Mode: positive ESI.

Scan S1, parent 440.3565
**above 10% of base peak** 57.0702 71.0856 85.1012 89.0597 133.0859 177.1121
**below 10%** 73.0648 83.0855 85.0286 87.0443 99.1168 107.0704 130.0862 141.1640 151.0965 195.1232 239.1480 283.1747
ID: Tentatively CCCCCCCCCCOCCOCCOCCOCCOCCOCCO or a related isomer (C22H46O7, [M+NH4]+). (p = 0.63). Observed at 436 s.
Peak formulas, by exact mass: 283.1747 = C12H27O7+; 177.1121 = C8H17O4+; 133.0859 = C6H13O3+; 89.0597 = C4H9O2+; 85.1012 = C6H13+; 71.0856 = C5H11+; 57.0702 = C4H9+
Structure candidates for C22H46O7 [M+NH4]+, most likely first: CCCCCCCCCCOCCOCCOCCOCCOCCOCCO 63%; CC(C)CCCCCCCOCCOCCOCCOCCOCCOCCO 6%; other 31%

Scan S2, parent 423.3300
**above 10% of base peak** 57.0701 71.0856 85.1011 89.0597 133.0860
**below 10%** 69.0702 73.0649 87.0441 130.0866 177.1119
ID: Tentatively CCCCCCCCCCOCCOCCOCCOCCOCCOCCO or a related isomer (C22H46O7, [M+H]+). (p = 0.60). Observed at 436 s.
Peak formulas, by exact mass: 177.1119 = C8H17O4+; 133.0860 = C6H13O3+; 89.0597 = C4H9O2+; 85.1011 = C6H13+; 71.0856 = C5H11+; 57.0701 = C4H9+
Structure candidates for C22H46O7 [M+H]+, most likely first: CCCCCCCCCCOCCOCCOCCOCCOCCOCCO 60%; other 40%

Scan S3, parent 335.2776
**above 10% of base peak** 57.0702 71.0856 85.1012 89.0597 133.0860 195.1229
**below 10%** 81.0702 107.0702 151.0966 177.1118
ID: Tentatively 2-[2-[2-(2-decoxyethoxy)ethoxy]ethoxy]ethanol, CCCCCCCCCCOCCOCCOCCOCCO or a related isomer (C18H38O5, [M+H]+). (p = 0.70). Observed at 437 s.
Peak formulas, by exact mass: 195.1229 = C8H19O5+; 151.0966 = C6H15O4+; 107.0702 = C4H11O3+; 85.1012 = C6H13+; 71.0856 = C5H11+; 57.0702 = C4H9+
Structure candidates for C18H38O5 [M+H]+, most likely first: 2-[2-[2-(2-decoxyethoxy)ethoxy]ethoxy]ethanol, CCCCCCCCCCOCCOCCOCCOCCO 70%; other 30%

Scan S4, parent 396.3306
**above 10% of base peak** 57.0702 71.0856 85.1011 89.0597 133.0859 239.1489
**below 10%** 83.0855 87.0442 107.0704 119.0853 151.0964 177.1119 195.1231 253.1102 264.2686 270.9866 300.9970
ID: Tentatively 2-[2-[2-[2-(2-decoxyethoxy)ethoxy]ethoxy]ethoxy]ethanol, CCCCCCCCCCOCCOCCOCCOCCOCCO or a related isomer (C20H42O6, [M+NH4]+). (p = 0.51). Observed at 437 s.
Peak formulas, by exact mass: 239.1489 = C10H23O6+; 195.1231 = C8H19O5+; 177.1119 = C8H17O4+; 151.0964 = C6H15O4+; 133.0859 = C6H13O3+; 89.0597 = C4H9O2+; 85.1011 = C6H13+; 71.0856 = C5H11+; 57.0702 = C4H9+
Structure candidates for C20H42O6 [M+NH4]+, most likely first: 2-[2-[2-[2-(2-decoxyethoxy)ethoxy]ethoxy]ethoxy]ethanol, CCCCCCCCCCOCCOCCOCCOCCOCCO 51%; CCCCC(C)CCCCOCCOCCOCCOCCOCCO 6%; CCCCCCC(C)CCOCCOCCOCCOCCOCCO 5%; CC(C)CCCCCCCOCCOCCOCCOCCOCCO 4%; CCCCCC(C)CCCOCCOCCOCCOCCOCCO 4%; other 30%

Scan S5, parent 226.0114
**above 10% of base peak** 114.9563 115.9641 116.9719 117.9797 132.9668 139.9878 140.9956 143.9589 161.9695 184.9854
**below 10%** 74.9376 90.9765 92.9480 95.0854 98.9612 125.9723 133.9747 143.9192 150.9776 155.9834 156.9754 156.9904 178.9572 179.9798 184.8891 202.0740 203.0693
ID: Reads as inorganic or metal-containing ion. (p = 0.80). Observed at 437 s.

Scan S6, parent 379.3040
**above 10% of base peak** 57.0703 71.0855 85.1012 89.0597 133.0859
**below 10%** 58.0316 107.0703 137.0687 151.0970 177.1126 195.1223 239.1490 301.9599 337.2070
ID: Tentatively 2-[2-[2-[2-(2-decoxyethoxy)ethoxy]ethoxy]ethoxy]ethanol, CCCCCCCCCCOCCOCCOCCOCCOCCO or a related isomer (C20H42O6, [M+H]+). Likely class: Organooxygen compounds. (p = 0.62). Observed at 437 s.
Peak formulas, by exact mass: 133.0859 = C6H13O3+; 89.0597 = C4H9O2+; 85.1012 = C6H13+; 71.0855 = C5H11+; 57.0703 = C4H9+
Structure candidates for C20H42O6 [M+H]+, most likely first: 2-[2-[2-[2-(2-decoxyethoxy)ethoxy]ethoxy]ethoxy]ethanol, CCCCCCCCCCOCCOCCOCCOCCOCCO 62%; CCCCCCC(C)CCOCCOCCOCCOCCOCCO 3%; other 35%

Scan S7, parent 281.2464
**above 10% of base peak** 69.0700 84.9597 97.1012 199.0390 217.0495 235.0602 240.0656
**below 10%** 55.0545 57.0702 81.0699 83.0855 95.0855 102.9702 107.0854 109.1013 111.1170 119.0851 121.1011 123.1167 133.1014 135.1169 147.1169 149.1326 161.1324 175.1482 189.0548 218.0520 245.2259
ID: Composition C18H33O2+; not identified further. Some main peaks are unassigned, so the spectrum may be mixed. Observed at 439 s.

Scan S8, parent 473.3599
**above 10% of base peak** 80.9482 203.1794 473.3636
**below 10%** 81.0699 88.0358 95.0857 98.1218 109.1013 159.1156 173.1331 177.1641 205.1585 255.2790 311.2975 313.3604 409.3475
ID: Best ion formula, uncertain: C30H49O4+. (p = 0.89). Observed at 440 s.
Peak formulas, by exact mass: 473.3636 = precursor; 409.3475 = C29H45O+; 205.1585 = C14H21O+; 203.1794 = C15H23+; 177.1641 = C13H21+; 173.1331 = C13H17+; 109.1013 = C8H13+; 95.0857 = C7H11+; 81.0699 = C6H9+
Structure candidates for C30H48O4 [M+H]+, most likely first: Corosolic acid, CC1CCC2(C(=O)O)CCC3(C)C(=CCC4C5(C)CC(O)C(O)C(C)(C)C5CCC43C)C2C1C 10%; CC1CCC2(C(=O)O)CCC3(C)C(=CCC4C3(C)CCC3C(C)(C)CCC(O)(O)C34C)C2C1C 3%; other 87%

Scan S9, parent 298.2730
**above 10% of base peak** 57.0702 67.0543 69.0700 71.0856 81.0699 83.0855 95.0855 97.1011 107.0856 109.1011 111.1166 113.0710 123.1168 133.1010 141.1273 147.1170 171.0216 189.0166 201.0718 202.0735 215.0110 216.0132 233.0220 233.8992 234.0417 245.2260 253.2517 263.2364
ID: Best ion formula, uncertain: C18H36NO2+. (p = 0.82). Observed at 441 s.
Peak formulas, by exact mass: 263.2364 = C18H31O+; 253.2517 = C17H33O+; 245.2260 = C18H29+; 147.1170 = C11H15+; 141.1273 = C9H17O+; 133.1010 = C10H13+; 123.1168 = C9H15+; 111.1166 = C8H15+; 109.1011 = C8H13+; 107.0856 = C8H11+; 97.1011 = C7H13+; 95.0855 = C7H11+; 83.0855 = C6H11+; 81.0699 = C6H9+; 71.0856 = C5H11+; 69.0700 = C5H9+; 67.0543 = C5H7+; 57.0702 = C4H9+

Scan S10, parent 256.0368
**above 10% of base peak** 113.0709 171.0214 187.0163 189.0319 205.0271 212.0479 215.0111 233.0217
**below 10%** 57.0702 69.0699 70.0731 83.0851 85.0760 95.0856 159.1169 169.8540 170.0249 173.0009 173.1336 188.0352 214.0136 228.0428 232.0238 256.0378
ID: Precursor loses CO2 to 212.0479. Low-mass fragments fit 113.0709 C5H9N2O+. Formula: undetermined. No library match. Observed at 444 s.

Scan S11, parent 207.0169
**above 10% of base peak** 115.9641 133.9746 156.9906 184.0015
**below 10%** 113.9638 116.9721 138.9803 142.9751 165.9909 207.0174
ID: Reads as inorganic or metal-containing ion. (p = 0.80). Observed at 445 s.

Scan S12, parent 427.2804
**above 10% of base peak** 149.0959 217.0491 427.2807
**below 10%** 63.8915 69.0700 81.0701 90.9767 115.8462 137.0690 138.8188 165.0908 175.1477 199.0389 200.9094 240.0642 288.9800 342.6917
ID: [M+Na]+ of C25H40O4; probably methyl (3alpha)-3-hydroxy-12-oxocholan-24-oate, COC(=O)CCC(C)C1CCC2C3CCC4CC(O)CCC4(C)C3CC(=O)C12C or a near isomer. Another ion of the same compound would help confirm this. (p = 0.70). Observed at 446 s.
Peak formulas, by exact mass: 427.2807 = precursor; 175.1477 = C13H19+; 165.0908 = C10H13O2+; 149.0959 = C10H13O+; 81.0701 = C6H9+; 69.0700 = C5H9+

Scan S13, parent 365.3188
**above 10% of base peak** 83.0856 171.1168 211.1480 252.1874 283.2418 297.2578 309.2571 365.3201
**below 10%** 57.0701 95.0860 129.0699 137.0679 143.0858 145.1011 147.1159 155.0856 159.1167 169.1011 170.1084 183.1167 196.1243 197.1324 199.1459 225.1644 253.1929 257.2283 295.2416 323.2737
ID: Best ion formula, uncertain: C27H41+. (p = 0.75). Observed at 448 s.
Peak formulas, by exact mass: 365.3201 = precursor; 323.2737 = C24H35+; 309.2571 = C23H33+; 297.2578 = C22H33+; 283.2418 = C21H31+; 252.1874 = C19H24+•; 211.1480 = C16H19+; 171.1168 = C13H15+; 169.1011 = C13H13+; 155.0856 = C12H11+; 143.0858 = C11H11+; 129.0699 = C10H9+; 83.0856 = C6H11+
Structure candidates, most likely first: Cc1cc2c(c3c1C(C(C)CCCC(C)C)CC3)CCC1CC(O)CCC21C as [M+H-H2O]+ 9%; Cc1c2c(cc3c1CCC1(C)C3CCC1C(C)CCCC(C)C)C=CCC2 as [M+H]+ 5%; other 86%

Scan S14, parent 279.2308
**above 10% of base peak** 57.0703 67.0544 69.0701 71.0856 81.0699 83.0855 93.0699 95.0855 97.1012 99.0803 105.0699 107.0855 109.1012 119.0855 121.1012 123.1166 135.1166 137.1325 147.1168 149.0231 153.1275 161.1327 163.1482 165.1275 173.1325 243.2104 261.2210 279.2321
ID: Composition C18H31O2+; not identified further. (p = 1.00). Observed at 448 s.
Peak formulas, by exact mass: 279.2321 = precursor; 261.2210 = C18H29O+; 243.2104 = C18H27+; 165.1275 = C11H17O+; 163.1482 = C12H19+; 161.1327 = C12H17+; 153.1275 = C10H17O+; 147.1168 = C11H15+; 137.1325 = C10H17+; 135.1166 = C10H15+; 123.1166 = C9H15+; 121.1012 = C9H13+; 119.0855 = C9H11+; 109.1012 = C8H13+; 107.0855 = C8H11+; 105.0699 = C8H9+; 99.0803 = C6H11O+; 97.1012 = C7H13+; 95.0855 = C7H11+; 93.0699 = C7H9+; 83.0855 = C6H11+; 81.0699 = C6H9+; 71.0856 = C5H11+; 69.0701 = C5H9+; 67.0544 = C5H7+; 57.0703 = C4H9+

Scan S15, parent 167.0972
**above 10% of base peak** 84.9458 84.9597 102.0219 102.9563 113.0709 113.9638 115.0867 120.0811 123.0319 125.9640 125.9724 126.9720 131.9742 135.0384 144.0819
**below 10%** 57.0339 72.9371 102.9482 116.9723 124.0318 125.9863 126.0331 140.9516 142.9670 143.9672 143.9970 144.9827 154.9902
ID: Formula: undetermined. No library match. Observed at 449 s.

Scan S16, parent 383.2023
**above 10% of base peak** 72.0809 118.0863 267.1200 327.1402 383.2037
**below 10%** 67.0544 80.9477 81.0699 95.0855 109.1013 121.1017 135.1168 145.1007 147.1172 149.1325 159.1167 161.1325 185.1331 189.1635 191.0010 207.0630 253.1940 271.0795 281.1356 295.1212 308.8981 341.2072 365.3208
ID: Tentatively Tributyl citrate, CCCCOC(=O)CC(O)(CC(=O)OCCCC)C(=O)OCCCC (C18H32O7, [M+Na]+). (p = 0.70). Observed at 452 s.
Peak formulas, by exact mass: 383.2037 = precursor; 327.1402 = C14H24NaO7+; 281.1356 = C13H22NaO5+; 271.0795 = C10H16NaO7+; 267.1200 = C12H20NaO5+; 207.0630 = C9H12NaO4+; 189.1635 = C14H21+; 185.1331 = C14H17+; 161.1325 = C12H17+; 159.1167 = C12H15+; 149.1325 = C11H17+; 147.1172 = C11H15+; 145.1007 = C11H13+; 135.1168 = C10H15+; 121.1017 = C9H13+; 109.1013 = C8H13+; 95.0855 = C7H11+; 81.0699 = C6H9+; 67.0544 = C5H7+
Structure candidates for C18H32O7 [M+Na]+, most likely first: Tributyl citrate, CCCCOC(=O)CC(O)(CC(=O)OCCCC)C(=O)OCCCC 70%; CCCCOC(=O)CC(CCCC)(OCC(=O)O)C(=O)OCCCC 6%; tris(2-methylpropyl) 2-hydroxypropane-1,2,3-tricarboxylate, CC(C)COC(=O)CC(O)(CC(=O)OCC(C)C)C(=O)OCC(C)C 5%; dibutyl 2-(1-butylperoxyethenyl)-2-hydroxybutanedioate, C=C(OOCCCC)C(O)(CC(=O)OCCCC)C(=O)OCCCC 4%; other 15%

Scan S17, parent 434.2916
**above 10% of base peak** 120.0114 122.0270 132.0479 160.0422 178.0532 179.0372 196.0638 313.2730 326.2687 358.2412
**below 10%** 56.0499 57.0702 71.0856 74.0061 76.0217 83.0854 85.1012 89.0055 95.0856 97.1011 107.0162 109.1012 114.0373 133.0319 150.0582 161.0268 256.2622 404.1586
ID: Tentatively CCCCCCCCCCCCCCCC(=O)NC(CSCC(O)CO)C(=O)O or a related isomer (C22H43NO5S, [M+H]+). (p = 0.51). Observed at 454 s.
Peak formulas, by exact mass: 358.2412 = C19H36NO3S+; 326.2687 = C19H36NO3+; 313.2730 = C19H37O3+; 196.0638 = C6H14NO4S+; 179.0372 = C6H11O4S+; 178.0532 = C6H12NO3S+; 161.0268 = C6H9O3S+; 160.0422 = C6H10NO2S+; 150.0582 = C5H12NO2S+; 133.0319 = C5H9O2S+; 132.0479 = C5H10NOS+; 122.0270 = C3H8NO2S+; 120.0114 = C3H6NO2S+; 114.0373 = C5H8NS+; 109.1012 = C8H13+; 107.0162 = C3H7O2S+; 95.0856 = C7H11+; 89.0055 = C3H5OS+; 76.0217 = C2H6NS+; 74.0061 = C2H4NS+; 71.0856 = C5H11+; 57.0702 = C4H9+
Structure candidates for C22H43NO5S [M+H]+, most likely first: CCCCCCCCCCCCCCCC(=O)NC(CSCC(O)CO)C(=O)O 51%; CCCCCCCCCCCCCCCC(=O)NC(CSC(CO)CO)C(=O)O 9%; other 40%

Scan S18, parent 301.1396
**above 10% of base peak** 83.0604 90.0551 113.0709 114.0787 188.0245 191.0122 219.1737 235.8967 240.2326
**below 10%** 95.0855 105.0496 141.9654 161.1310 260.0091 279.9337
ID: Best ion formula, uncertain: C16H22NaO4+. Another ion of the same compound would help confirm this. Some main peaks are unassigned, so the spectrum may be mixed. Observed at 454 s.

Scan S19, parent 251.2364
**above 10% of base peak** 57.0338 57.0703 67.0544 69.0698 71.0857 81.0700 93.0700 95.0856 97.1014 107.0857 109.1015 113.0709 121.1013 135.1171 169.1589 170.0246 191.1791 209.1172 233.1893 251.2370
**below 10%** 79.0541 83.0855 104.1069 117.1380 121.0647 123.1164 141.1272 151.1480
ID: Ion C17H31O+, likely [M+H]+ of C17H30O; structure open. (p = 0.82). Observed at 456 s.
Peak formulas, by exact mass: 251.2370 = precursor; 191.1791 = C14H23+; 169.1589 = C11H21O+; 151.1480 = C11H19+; 141.1272 = C9H17O+; 135.1171 = C10H15+; 123.1164 = C9H15+; 121.1013 = C9H13+; 109.1015 = C8H13+; 107.0857 = C8H11+; 97.1014 = C7H13+; 95.0856 = C7H11+; 93.0700 = C7H9+; 83.0855 = C6H11+; 81.0700 = C6H9+; 79.0541 = C6H7+; 71.0857 = C5H11+; 69.0698 = C5H9+; 67.0544 = C5H7+; 57.0703 = C4H9+; 57.0338 = C3H5O+
Structure candidates for C17H30O [M+H]+, most likely first: CCCCCCCCC(=O)C=CC1CCCCC1 (in silico) 11%; other 89%

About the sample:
Organism: Hyaena hyaena
Acquired on: Q Exactive
Run details: method: LC-MS/MS, Q Exactive, DDA; material: feces; extract: 50% methanol
Study: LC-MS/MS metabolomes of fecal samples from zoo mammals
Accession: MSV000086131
